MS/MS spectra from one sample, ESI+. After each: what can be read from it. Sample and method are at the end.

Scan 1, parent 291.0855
mz 139.0387 abund 999 C7H7O3+ loss of C8H8O3
mz 291.0830 abund 744
mz 123.0436 abund 683 C7H7O2+ loss of C8H8O4
mz 233.0993 abund 203
mz 269.7512 abund 200
mz 249.0007 abund 175
mz 266.9268 abund 155
mz 207.0710 abund 142
mz 147.0415 abund 133
mz 161.0605 abund 128 C10H9O2+ loss of C5H6O4
mz 165.0534 abund 128 C9H9O3+ loss of C6H6O3
mz 107.0669 abund 122
mz 289.2875 abund 118
mz 237.8946 abund 104
mz 157.0812 abund 103
mz 163.0373 abund 103 C9H7O3+ loss of C6H8O3
mz 166.0522 abund 103
mz 249.0757 abund 103 C13H13O5+ loss of C2H2O
Interpretation: Ion formula C15H15O6+; adduct and structure open. A better scan would help confirm this. (p = 0.98). Retention time: 2.1 min.
Chance of each structure for C15H14O6 [M+H]+: epicatechin, Oc1cc(O)c2c(c1)OC(c1ccc(O)c(O)c1)C(O)C2, p=0.32; 3`,4,4`,5,7-Pentahydroxyflavan, Oc1cc(O)c2c(c1)OC(c1ccc(O)c(O)c1)CC2O, p=0.06; Robinetinidol, Oc1ccc2c(c1)OC(c1cc(O)c(O)c(O)c1)C(O)C2, p=0.05; 2-(2,3-dihydroxyphenyl)-3,4-dihydro-2H-chromene-3,5,7-triol, Oc1cc(O)c2c(c1)OC(c1cccc(O)c1O)C(O)C2, p=0.04; not listed, p=0.53

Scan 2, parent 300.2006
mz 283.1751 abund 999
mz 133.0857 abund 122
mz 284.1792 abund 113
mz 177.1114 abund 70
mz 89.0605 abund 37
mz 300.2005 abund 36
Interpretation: Precursor loses NH3 to 283.1751. Formula candidates: C16H30NO2S+ 0.15. Retention time: 2.1 min.

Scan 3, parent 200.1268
mz 200.1280 abund 999 precursor
mz 154.1242 abund 982 C9H16NO+ loss of CH2O2
mz 112.1129 abund 139 C7H14N+ loss of C3H4O3
mz 176.9744 abund 118
mz 155.1284 abund 116
mz 183.1818 abund 73
mz 182.9737 abund 58
mz 196.9954 abund 42
Interpretation: C10H18NO3+; most likely C10H17NO3 as [M+H]+. No structure assigned. A better scan would help confirm this. (p = 0.91). Retention time: 2.1 min.
Chance of each structure for C10H17NO3 [M+H]+: 4-(acetamidomethyl)cyclohexane-1-carboxylic acid, CC(=O)NCC1CCC(C(=O)O)CC1, p=0.25; 1-acetamido-4-methylcyclohexane-1-carboxylic acid, CC(=O)NC1(C(=O)O)CCC(C)CC1, p=0.06; 2-acetamido-2-cyclohexylacetic acid, CC(=O)NC(C(=O)O)C1CCCCC1, p=0.05; not listed, p=0.64

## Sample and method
Source: Homo sapiens
Acquired on: maXis
Extract: ethanol-water 1:1
Material: facial skin swab
Clinical group: healthy
Method: C18 reverse phase, ESI positive, maXis
Title: Shiseido skin samples
Accession: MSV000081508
